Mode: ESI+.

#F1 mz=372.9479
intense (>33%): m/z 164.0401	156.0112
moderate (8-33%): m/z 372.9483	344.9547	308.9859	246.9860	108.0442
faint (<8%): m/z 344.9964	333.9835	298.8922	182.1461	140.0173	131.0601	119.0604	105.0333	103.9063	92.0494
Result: Formula candidates: C12H10BrN2O5S+ (71% of fragment height). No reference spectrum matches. Eluted at 4.4 min.

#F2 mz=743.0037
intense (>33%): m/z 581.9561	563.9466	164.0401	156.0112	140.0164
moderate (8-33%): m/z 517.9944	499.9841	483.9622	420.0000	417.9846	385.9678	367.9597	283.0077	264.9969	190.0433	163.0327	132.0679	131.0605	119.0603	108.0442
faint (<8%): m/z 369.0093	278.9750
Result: Formula: undetermined. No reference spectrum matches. Eluted at 4.4 min.

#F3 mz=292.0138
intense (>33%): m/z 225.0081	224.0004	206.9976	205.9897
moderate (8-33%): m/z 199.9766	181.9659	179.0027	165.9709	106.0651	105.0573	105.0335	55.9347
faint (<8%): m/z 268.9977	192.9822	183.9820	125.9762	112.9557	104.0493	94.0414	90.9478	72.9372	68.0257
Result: Probably not a sample metabolite as such: iron adduct ion, FeC11H12N2O4+. Eluted at 4.4 min.

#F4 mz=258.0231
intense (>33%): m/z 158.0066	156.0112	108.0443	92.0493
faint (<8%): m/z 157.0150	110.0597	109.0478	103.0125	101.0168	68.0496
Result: Formula: undetermined. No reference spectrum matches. Eluted at 4.4 min.

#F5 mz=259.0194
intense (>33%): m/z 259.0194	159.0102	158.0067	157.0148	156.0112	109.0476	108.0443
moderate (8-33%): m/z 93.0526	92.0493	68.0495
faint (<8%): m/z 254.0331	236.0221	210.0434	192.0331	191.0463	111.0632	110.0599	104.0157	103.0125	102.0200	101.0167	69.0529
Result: Formula: undetermined. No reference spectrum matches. Eluted at 4.4 min.

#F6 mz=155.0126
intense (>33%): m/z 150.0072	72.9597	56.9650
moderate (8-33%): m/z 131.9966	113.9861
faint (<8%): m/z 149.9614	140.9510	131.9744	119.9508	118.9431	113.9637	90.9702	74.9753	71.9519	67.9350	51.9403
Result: Probably not a sample metabolite as such: calcium adduct ion, CaC4H7N2O2+. Eluted at 4.4 min.

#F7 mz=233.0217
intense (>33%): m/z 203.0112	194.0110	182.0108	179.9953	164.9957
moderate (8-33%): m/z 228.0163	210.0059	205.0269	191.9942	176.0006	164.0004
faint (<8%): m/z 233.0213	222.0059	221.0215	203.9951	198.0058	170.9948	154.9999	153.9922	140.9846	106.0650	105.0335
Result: Neutral losses: CO to 205.0269, CH2O to 203.0112. Formula candidates: C7H9N2O5S+ (75% of fragment height); C10H6ClN4O+ (75% of fragment height). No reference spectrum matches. Eluted at 4.4 min.

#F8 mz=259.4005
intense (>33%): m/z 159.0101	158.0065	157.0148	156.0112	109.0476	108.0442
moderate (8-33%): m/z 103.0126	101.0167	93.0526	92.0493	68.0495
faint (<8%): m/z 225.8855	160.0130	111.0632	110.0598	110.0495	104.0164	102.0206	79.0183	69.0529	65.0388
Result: Likely inorganic or metal-containing ion. A better scan would help confirm this. Eluted at 4.3 min.

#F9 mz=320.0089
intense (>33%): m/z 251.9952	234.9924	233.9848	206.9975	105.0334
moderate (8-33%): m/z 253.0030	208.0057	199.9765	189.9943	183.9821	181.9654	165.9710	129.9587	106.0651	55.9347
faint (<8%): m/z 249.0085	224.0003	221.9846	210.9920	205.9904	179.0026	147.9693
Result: Probably not a sample metabolite as such: iron adduct ion, FeC12H12N2O5+. Eluted at 4.4 min.

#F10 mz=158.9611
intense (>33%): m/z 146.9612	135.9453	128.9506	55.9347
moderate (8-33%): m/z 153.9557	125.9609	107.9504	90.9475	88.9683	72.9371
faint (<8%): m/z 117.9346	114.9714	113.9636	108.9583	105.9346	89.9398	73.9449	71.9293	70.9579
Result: Likely inorganic or metal-containing ion. Eluted at 4.3 min.

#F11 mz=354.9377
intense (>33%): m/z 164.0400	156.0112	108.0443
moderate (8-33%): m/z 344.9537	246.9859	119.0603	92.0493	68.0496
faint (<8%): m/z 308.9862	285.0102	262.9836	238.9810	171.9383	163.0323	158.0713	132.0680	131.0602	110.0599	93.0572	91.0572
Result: Formula candidates: C12H8BrN2O4S+ (81% of fragment height). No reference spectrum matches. Eluted at 4.3 min.

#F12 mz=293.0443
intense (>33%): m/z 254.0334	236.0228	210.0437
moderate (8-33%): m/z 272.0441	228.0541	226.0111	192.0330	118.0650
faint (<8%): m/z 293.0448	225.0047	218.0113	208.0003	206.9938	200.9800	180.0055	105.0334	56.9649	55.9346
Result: Probably not a sample metabolite as such: calcium adduct ion, CaC11H13N2O5+. Eluted at 4.4 min.

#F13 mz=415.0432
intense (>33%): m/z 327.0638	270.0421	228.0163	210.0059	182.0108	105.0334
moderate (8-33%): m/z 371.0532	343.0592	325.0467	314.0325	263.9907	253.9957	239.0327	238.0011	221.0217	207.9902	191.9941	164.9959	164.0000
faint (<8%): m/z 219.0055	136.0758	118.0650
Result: Probably not a sample metabolite as such: iron adduct ion, FeC14H19N2O9+. Eluted at 4.4 min.

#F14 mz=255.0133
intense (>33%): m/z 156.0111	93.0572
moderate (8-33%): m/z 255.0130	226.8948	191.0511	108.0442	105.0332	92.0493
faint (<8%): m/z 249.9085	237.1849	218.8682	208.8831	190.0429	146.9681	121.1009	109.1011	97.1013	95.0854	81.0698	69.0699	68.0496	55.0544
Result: Formula: undetermined. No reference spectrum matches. Eluted at 4.4 min.

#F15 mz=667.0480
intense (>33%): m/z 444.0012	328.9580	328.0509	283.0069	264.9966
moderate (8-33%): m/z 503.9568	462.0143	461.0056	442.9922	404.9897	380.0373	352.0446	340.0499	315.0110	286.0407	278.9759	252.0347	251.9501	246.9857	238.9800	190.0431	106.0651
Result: Formula: undetermined. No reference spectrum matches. Eluted at 4.4 min.

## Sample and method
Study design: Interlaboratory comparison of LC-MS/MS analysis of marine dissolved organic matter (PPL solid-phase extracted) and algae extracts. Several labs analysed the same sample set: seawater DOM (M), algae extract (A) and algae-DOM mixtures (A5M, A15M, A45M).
Run details: method: laboratory 16; run type: pooled QC
Data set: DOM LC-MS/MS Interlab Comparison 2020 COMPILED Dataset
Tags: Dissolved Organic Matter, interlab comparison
